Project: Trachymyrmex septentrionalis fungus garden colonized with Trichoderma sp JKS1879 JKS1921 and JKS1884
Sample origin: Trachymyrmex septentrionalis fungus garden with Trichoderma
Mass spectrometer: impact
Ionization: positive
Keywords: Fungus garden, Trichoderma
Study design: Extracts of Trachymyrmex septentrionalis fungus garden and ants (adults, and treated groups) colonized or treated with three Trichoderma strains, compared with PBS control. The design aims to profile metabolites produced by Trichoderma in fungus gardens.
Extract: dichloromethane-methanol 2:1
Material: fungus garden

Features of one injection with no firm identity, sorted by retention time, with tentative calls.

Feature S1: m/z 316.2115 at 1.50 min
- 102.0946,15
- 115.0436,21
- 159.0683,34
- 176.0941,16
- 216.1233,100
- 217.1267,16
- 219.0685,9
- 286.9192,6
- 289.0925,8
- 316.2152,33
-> Best ion formula, uncertain: C16H30NO5+. This spectrum alone may not be enough to confirm it.
Annotated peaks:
- 316.2152 C16H30NO5+ precursor
- 216.1233 C10H18NO4+ (C6H12O lost)
- 159.0683 C10H9NO+•
- 115.0436 C8H5N+•
Ranked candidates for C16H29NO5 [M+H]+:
- COC(=O)CCC(=O)OCCN1C(C)(C)CC(O)CC1(C)C (13%)
- other (87%)

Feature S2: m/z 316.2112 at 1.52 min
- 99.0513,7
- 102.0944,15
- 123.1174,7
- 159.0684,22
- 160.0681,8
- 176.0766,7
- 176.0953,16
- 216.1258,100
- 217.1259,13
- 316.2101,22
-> Best ion formula, uncertain: C16H30NO5+.
Annotated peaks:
- 316.2101 C16H30NO5+ precursor
- 216.1258 C10H18NO4+ (C6H12O lost)
- 159.0684 C10H9NO+•
- 123.1174 C9H15+ (C7H15NO5 lost)
Ranked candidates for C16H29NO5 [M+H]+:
- COC(=O)CCC(=O)OCCN1C(C)(C)CC(O)CC1(C)C (25%)
- C=C(CC(=O)OC)OOCCN1C(C)(C)CC(O)CC1(C)C (14%)
- other (61%)

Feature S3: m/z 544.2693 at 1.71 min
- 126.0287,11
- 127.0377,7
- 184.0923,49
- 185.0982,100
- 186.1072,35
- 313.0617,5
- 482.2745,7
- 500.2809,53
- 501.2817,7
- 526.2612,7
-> Losses from the precursor: CO2 to 500.2809. Formula candidates: C28H43NNaO6S+ 0.45. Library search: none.

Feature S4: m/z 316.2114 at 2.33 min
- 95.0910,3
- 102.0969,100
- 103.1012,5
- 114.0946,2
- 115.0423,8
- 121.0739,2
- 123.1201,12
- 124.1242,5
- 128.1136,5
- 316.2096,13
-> The ion is C16H30NO5+. A better scan would help confirm this. Some main peaks are unassigned, so the spectrum may be mixed.

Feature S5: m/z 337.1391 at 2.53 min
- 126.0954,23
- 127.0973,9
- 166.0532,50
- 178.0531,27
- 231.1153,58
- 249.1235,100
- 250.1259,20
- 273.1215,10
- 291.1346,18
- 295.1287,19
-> C16H21N2O6+; most likely C16H20N2O6 as [M+H]+. No structure assigned. Class: Carboxylic acids and derivatives.
Annotated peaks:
- 295.1287 C14H19N2O5+ (C2H2O lost)
- 291.1346 C15H19N2O4+ (CH2O2 lost)
- 273.1215 C12H19NO6+•
- 249.1235 C13H17N2O3+ (C3H4O3 lost)
- 231.1153 C13H15N2O2+ (C3H6O4 lost)
- 166.0532 C11H6N2+•

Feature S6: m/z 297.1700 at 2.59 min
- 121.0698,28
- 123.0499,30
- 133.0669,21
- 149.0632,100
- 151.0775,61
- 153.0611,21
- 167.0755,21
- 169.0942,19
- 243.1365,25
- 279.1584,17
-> No formula scored well. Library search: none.

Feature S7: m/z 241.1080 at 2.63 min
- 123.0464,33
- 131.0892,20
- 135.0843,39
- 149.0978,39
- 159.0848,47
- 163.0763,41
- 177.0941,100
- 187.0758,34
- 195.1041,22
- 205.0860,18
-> Best ion formula, uncertain: C12H17O5+. Some main peaks are unassigned, so the spectrum may be mixed.

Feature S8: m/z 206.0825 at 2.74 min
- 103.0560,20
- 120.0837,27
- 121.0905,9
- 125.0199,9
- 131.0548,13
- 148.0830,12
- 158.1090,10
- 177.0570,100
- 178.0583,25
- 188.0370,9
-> Losses from the precursor: C3H2O3 to 120.0837. By mass alone: 103.0560 C8H7+. No formula scored well. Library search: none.

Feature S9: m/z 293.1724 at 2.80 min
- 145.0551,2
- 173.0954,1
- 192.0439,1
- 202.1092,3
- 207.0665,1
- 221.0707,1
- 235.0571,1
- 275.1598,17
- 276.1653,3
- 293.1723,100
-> Best ion formula, uncertain: C15H26NaO4+. A better scan would help confirm this.

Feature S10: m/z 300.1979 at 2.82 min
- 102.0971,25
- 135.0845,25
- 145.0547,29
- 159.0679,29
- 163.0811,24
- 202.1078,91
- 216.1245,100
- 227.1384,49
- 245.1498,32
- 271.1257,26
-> No formula scored well. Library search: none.

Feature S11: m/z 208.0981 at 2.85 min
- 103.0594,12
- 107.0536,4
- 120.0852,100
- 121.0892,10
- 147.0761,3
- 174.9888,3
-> Best ion formula, uncertain: C11H14NO3+. A better scan would help confirm this. Some main peaks are unassigned, so the spectrum may be mixed.

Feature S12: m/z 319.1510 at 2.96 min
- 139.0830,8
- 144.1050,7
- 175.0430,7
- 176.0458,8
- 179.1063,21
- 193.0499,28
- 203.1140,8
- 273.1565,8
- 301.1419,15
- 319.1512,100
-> Losses from the precursor: H2O to 301.1419. No formula scored well. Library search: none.

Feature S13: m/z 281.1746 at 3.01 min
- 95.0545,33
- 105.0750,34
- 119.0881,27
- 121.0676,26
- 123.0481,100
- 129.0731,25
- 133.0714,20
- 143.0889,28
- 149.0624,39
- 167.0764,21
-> The ion is C16H25O4+. Some main peaks are unassigned, so the spectrum may be mixed.

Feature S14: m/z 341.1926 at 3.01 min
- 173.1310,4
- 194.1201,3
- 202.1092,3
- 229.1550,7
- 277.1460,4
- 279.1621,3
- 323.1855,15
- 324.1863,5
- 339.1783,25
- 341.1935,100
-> Losses from the precursor: H2O to 323.1855. Formula candidates: C13H29N2O8+ 0.09. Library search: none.

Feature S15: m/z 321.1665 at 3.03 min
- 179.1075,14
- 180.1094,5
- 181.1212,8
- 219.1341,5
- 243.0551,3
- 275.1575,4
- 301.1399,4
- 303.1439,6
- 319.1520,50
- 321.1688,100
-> No formula scored well. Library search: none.

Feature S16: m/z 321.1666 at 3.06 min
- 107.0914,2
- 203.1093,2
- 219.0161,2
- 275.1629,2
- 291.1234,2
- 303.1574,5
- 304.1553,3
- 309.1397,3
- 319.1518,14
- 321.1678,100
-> Best ion formula, uncertain: C16H26NaO5+.

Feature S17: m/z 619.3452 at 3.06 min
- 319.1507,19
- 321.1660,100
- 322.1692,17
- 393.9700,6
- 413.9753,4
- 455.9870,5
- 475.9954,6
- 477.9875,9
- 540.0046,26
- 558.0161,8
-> Best ion formula, uncertain: C32H52NaO10+.
Annotated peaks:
- 321.1660 C25H21+
- 319.1507 C25H19+

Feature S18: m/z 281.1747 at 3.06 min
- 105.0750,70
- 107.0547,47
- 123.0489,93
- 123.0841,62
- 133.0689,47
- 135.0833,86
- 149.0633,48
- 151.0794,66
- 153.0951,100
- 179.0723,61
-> The ion is C16H25O4+. Some main peaks are unassigned, so the spectrum may be mixed.

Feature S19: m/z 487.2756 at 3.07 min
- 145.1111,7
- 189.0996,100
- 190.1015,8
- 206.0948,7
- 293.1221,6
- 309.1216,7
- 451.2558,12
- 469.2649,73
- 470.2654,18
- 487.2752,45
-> Losses from the precursor: 2 H2O to 451.2558. Formula candidates: C22H39N4O8+ 0.24. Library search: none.

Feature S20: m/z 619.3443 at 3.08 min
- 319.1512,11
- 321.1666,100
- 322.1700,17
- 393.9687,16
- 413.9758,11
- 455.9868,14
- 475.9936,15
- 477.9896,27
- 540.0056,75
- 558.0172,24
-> Best ion formula, uncertain: C32H52NaO10+. Some main peaks are unassigned, so the spectrum may be mixed.

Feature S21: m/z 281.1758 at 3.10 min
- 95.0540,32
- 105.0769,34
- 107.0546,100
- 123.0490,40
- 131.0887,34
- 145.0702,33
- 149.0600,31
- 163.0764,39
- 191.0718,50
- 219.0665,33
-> Best ion formula, uncertain: C16H25O4+. Some main peaks are unassigned, so the spectrum may be mixed.

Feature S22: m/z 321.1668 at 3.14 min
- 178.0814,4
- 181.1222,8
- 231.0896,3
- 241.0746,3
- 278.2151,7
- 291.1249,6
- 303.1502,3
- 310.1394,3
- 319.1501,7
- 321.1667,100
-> Best ion formula, uncertain: C16H26NaO5+.

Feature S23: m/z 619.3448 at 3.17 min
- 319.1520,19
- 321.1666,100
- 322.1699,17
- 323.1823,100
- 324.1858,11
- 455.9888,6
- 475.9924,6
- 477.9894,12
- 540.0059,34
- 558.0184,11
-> Best ion formula, uncertain: C32H52NaO10+.

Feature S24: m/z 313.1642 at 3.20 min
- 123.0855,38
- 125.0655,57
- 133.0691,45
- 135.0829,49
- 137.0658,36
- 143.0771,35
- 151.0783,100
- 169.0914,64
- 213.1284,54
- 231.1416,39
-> Best ion formula, uncertain: C16H25O6+. Some main peaks are unassigned, so the spectrum may be mixed.

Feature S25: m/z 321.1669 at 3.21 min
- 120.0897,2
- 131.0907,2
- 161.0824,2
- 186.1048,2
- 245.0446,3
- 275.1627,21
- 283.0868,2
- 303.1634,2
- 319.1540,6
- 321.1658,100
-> Losses from the precursor: CH2O2 to 275.1627. No formula scored well. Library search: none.

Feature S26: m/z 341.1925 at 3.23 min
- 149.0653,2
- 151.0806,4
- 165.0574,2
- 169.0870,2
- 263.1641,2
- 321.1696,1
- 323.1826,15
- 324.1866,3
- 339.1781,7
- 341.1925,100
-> C16H30NaO6+; most likely C16H30O6 as [M+Na]+. No structure assigned.
Annotated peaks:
- 341.1925 C16H30NaO6+ precursor
- 323.1826 C16H28NaO5+ (H2O lost)
- 169.0870 C9H13O3+ (C7H17NaO3 lost)

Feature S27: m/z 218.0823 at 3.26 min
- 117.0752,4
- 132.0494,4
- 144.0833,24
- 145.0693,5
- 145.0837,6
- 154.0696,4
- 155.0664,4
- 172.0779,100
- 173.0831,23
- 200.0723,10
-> Losses from the precursor: CH2O2 to 172.0779, C2H2O3 to 144.0833. Formula candidates: C12H12NO3+ 0.88. Top candidate: [M+H]+ of C12H11NO3. Assuming C12H12NO3+: fragment formulas: 200.0723 C12H10NO2+, 172.0779 C11H10NO+. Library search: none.

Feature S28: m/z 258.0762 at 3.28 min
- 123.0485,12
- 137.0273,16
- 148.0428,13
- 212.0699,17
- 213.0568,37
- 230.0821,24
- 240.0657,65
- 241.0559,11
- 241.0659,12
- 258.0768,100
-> Losses from the precursor: CO to 230.0821, CH3NO to 213.0568. No formula scored well. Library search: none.

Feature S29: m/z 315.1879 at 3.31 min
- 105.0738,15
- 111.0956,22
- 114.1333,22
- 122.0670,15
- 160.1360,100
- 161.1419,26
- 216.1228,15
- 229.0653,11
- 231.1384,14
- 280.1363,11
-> No formula scored well. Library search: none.

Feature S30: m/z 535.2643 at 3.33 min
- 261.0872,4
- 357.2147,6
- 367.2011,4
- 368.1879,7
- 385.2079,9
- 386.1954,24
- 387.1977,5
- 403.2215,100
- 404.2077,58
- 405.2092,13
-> Best ion formula, uncertain: C27H39N2O9+.
Annotated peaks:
- 404.2077 C22H30NO6+ (C5H9NO3 lost)
- 403.2215 C19H33NO8+•
- 368.1879 C22H26NO4+ (C5H13NO5 lost)
- 357.2147 C15H33O9+ (C12H6N2 lost)
- 261.0872 C13H13N2O4+
